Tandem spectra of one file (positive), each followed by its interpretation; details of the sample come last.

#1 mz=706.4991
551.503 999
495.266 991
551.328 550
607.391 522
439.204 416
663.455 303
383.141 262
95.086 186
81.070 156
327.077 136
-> Fragments with one fitting formula: 95.086 C7H11+, 81.070 C6H9+. No formula scored well. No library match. Retention time: 7.6 min.

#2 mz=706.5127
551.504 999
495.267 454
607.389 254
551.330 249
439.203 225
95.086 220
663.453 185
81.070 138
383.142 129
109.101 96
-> Fragments with one fitting formula: 109.101 C8H13+, 95.086 C7H11+, 81.070 C6H9+. Candidate ion formulas, none certain: C37H72NO11+, score 0.17. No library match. Retention time: 7.6 min.

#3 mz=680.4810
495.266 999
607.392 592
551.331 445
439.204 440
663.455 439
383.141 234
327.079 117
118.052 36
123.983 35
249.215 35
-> Precursor loses NH3 to 663.455. Assigned ions: 607.392 C38H56O4P+, 551.331 C34H48O4P+, 495.266 C30H40O4P+. [M+NH4]+ of C42H63O4P, probably Tris(2,4-di-tert-butylphenyl)phosphate, CC(C)(C)c1ccc(OP(=O)(Oc2ccc(C(C)(C)C)cc2C(C)(C)C)Oc2ccc(C(C)(C)C)cc2C(C)(C)C)c(C(C)(C)C)c1. Class: Organic phosphoric acids and derivatives. (p = 0.84). Retention time: 7.6 min.
Ranked candidates for C42H63O4P [M+NH4]+: Tris(2,4-di-tert-butylphenyl)phosphate, CC(C)(C)c1ccc(OP(=O)(Oc2ccc(C(C)(C)C)cc2C(C)(C)C)Oc2ccc(C(C)(C)C)cc2C(C)(C)C)c(C(C)(C)C)c1, p=0.84; something else, p=0.16

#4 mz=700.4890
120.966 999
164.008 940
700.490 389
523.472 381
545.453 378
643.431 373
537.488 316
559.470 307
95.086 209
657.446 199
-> Precursor loses C2H8NO4P to 559.470. Main product ions: 643.431 C33H65NaO8P+, 559.470 C34H64NaO4+, 545.453 C33H62NaO4+, 164.008 C2H8NNaO4P+. Composition C36H72NNaO8P+; not identified further. Class: Glycerophospholipids. (p = 0.97). Retention time: 7.7 min.

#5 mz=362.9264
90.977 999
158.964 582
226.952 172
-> Reads as salt cluster ion (C5H5O10Na6+). (p = 0.94). Retention time: 7.7 min.

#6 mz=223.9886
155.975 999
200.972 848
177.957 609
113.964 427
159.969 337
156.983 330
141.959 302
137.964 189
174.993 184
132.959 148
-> Likely inorganic or metal-containing ion. (p = 0.80). Retention time: 7.7 min.

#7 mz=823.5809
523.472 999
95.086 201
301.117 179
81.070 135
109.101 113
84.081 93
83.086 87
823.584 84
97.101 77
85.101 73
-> Assigned ions: 523.472 C33H63O4+, 301.117 C9H22N2O7P+, 95.086 C7H11+, 81.070 C6H9+. Tentatively CCCCCCCCCCCCCCC(=O)OCC(COP(=O)(O)OCC(O)COC(=O)C(N)CCCCN)OC(=O)CCCCCCCCCCCCCC or a related isomer (C42H83N2O11P, [M+H]+). Class: Glycerophospholipids. (p = 0.52). Retention time: 7.7 min.
Ranked candidates for C42H83N2O11P [M+H]+: CCCCCCCCCCCCCCC(=O)OCC(COP(=O)(O)OCC(O)COC(=O)C(N)CCCCN)OC(=O)CCCCCCCCCCCCCC, p=0.32; CC(C)CCCCCCCCCCCC(=O)OCC(COP(=O)(O)OCC(O)COC(=O)C(N)CCCCN)OC(=O)CCCCCCCCCCCC(C)C (in silico), p=0.06; something else, p=0.62

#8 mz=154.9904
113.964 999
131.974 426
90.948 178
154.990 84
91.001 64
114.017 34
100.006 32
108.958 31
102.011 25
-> Likely inorganic or metal-containing ion. (p = 0.80). Retention time: 7.8 min.

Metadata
Sample origin: Bacillus subtilis
Acquired on: Q Exactive
Study: Bacillus-Fungus interaction IV
